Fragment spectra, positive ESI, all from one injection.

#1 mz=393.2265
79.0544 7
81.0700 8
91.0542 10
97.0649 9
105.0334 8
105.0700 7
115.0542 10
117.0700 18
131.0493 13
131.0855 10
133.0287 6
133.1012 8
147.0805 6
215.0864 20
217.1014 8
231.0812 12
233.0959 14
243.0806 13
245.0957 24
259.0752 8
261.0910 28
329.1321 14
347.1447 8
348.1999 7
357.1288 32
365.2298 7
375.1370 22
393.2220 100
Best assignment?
Small ions: 133.1012 C10H13+, 131.0855 C10H11+, 117.0700 C9H9+, 115.0542 C9H7+, 105.0700 C8H9+, 97.0649 C6H9O+, 91.0542 C7H7+, 81.0700 C6H9+, 79.0544 C6H7+. Often a marker: 91.0542 (benzyl or tropylium); isomers are possible. Formula: undetermined. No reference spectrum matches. Eluted at 4.4 min.

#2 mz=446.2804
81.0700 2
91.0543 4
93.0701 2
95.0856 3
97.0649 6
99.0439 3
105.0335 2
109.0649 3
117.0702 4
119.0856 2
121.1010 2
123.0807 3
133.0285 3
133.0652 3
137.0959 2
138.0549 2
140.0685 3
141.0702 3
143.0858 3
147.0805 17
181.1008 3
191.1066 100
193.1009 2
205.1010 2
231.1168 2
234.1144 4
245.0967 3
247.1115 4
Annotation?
Ion C28H36N3O2+, likely [M+H]+ of C28H35N3O2; structure open. (p = 0.78). Eluted at 4.4 min.
Peak assignments: 247.1115 C18H15O+ | 191.1066 C12H15O2+ | 147.0805 C10H11O+ | 97.0649 C6H9O+

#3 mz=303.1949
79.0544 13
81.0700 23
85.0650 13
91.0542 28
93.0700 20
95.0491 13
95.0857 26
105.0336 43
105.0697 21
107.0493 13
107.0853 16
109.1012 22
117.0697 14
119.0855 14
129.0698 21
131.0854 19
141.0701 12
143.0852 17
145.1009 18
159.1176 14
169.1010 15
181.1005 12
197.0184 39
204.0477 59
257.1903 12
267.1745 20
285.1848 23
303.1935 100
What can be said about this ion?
Composition C19H27O3+; not identified further. (p = 0.98). Eluted at 4.4 min.
Peak assignments: 303.1935 precursor | 285.1848 C19H25O2+ | 267.1745 C19H23O+ | 257.1903 C18H25O+ | 169.1010 C13H13+ | 159.1176 C12H15+ | 145.1009 C11H13+ | 143.0852 C11H11+ | 141.0701 C11H9+ | 131.0854 C10H11+ | 129.0698 C10H9+ | 119.0855 C9H11+ | 117.0697 C9H9+ | 109.1012 C8H13+ | 107.0853 C8H11+ | 107.0493 C7H7O+ | 105.0697 C8H9+ | 105.0336 C7H5O+ | 95.0857 C7H11+ | 95.0491 C6H7O+ | 93.0700 C7H9+ | 91.0542 C7H7+ | 85.0650 C5H9O+ | 81.0700 C6H9+ | 79.0544 C6H7+

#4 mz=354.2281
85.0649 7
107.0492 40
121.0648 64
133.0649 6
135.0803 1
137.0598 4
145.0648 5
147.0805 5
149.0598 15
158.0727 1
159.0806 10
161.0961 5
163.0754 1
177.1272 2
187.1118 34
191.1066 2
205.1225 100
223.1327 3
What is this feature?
Ion C19H32NO5+, likely [M+NH4]+ of C19H28O5; structure open. (p = 0.87). Eluted at 4.5 min.
Peak assignments: 205.1225 C13H17O2+ | 187.1118 C13H15O+ | 161.0961 C11H13O+ | 159.0806 C11H11O+ | 149.0598 C9H9O2+ | 147.0805 C10H11O+ | 145.0648 C10H9O+ | 137.0598 C8H9O2+ | 133.0649 C9H9O+ | 121.0648 C8H9O+ | 107.0492 C7H7O+ | 85.0649 C5H9O+

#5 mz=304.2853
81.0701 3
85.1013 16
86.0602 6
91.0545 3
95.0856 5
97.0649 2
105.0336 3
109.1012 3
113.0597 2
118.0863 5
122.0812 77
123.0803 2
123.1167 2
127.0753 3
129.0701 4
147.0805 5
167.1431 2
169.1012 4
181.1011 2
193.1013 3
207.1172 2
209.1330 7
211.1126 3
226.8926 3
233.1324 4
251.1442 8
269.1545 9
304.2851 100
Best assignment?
Ion C17H38NO3+, likely [M+H]+ of C17H37NO3; structure open. A better scan would help confirm this. (p = 0.73). Eluted at 4.5 min.
Ranked candidates for C17H37NO3 [M+H]+: N,N-bis(2-hydroxyethyl)tridecan-1-amine oxide, CCCCCCCCCCCCC[N+]([O-])(CCO)CCO: 37% | none of these: 63%
Peak assignments: 304.2851 precursor | 122.0812 C4H12NO3+ | 118.0863 C5H12NO2+ | 109.1012 C8H13+ | 95.0856 C7H11+ | 86.0602 C4H8NO+ | 85.1013 C6H13+

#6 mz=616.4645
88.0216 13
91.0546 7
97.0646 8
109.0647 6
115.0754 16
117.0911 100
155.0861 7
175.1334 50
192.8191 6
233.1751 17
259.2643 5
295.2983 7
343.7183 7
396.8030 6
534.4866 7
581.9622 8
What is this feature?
[M+NH4]+ of C30H62O11; probably PPG (10), CC(O)COC(C)COC(C)COC(C)COC(C)COC(C)COC(C)COC(C)COC(C)COC(C)CO or a near isomer. Likely class: Organooxygen compounds. (p = 0.90). Eluted at 4.5 min.
Ranked candidates for C30H62O11 [M+NH4]+: PPG (10), CC(O)COC(C)COC(C)COC(C)COC(C)COC(C)COC(C)COC(C)COC(C)COC(C)CO: 45% | CC(O)COC(C)COC(C)COC(C)COC(C)COCC(C)OCC(C)OCC(C)OCC(C)OCC(C)O: 10% | none of these: 45%
Peak assignments: 295.2983 C20H39O+ | 259.2643 C16H35O2+ | 233.1751 C12H25O4+ | 175.1334 C9H19O3+ | 155.0861 C12H11+ | 117.0911 C6H13O2+ | 115.0754 C6H11O2+ | 109.0647 C7H9O+ | 97.0646 C6H9O+ | 91.0546 C7H7+

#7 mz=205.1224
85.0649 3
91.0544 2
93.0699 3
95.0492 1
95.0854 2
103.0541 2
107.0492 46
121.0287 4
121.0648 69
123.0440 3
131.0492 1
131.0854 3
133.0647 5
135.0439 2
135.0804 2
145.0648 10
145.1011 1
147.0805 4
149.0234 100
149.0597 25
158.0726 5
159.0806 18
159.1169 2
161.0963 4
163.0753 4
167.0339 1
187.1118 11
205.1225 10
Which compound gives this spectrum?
Composition C13H17O2+; not identified further. (p = 1.00). Eluted at 4.5 min.
Peak assignments: 205.1225 precursor | 187.1118 C13H15O+ | 161.0963 C11H13O+ | 159.0806 C11H11O+ | 149.0597 C9H9O2+ | 147.0805 C10H11O+ | 145.0648 C10H9O+ | 133.0647 C9H9O+ | 121.0648 C8H9O+ | 107.0492 C7H7O+

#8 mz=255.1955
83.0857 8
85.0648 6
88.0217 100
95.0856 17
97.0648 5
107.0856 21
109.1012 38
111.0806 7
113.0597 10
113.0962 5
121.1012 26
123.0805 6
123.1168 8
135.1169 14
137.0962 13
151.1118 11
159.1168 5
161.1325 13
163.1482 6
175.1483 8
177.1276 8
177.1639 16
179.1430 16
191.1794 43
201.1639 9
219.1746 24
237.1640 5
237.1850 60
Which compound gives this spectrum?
Composition C15H27O3+; not identified further. (p = 1.00). Eluted at 4.6 min.
Peak assignments: 237.1850 C15H25O2+ | 219.1746 C15H23O+ | 201.1639 C15H21+ | 191.1794 C14H23+ | 179.1430 C12H19O+ | 177.1639 C13H21+ | 177.1276 C12H17O+ | 175.1483 C13H19+ | 163.1482 C12H19+ | 161.1325 C12H17+ | 159.1168 C12H15+ | 151.1118 C10H15O+ | 137.0962 C9H13O+ | 135.1169 C10H15+ | 123.1168 C9H15+ | 123.0805 C8H11O+ | 121.1012 C9H13+ | 113.0962 C7H13O+ | 113.0597 C6H9O2+ | 111.0806 C7H11O+ | 109.1012 C8H13+ | 107.0856 C8H11+ | 97.0648 C6H9O+ | 95.0856 C7H11+ | 85.0648 C5H9O+ | 83.0857 C6H11+

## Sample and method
Organism: Marinobacter
MS platform: Q Exactive
Preparation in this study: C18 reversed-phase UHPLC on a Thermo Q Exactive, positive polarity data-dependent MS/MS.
Dataset: Bacterial inhibitory zone exp 20190118
Tags: bacteria
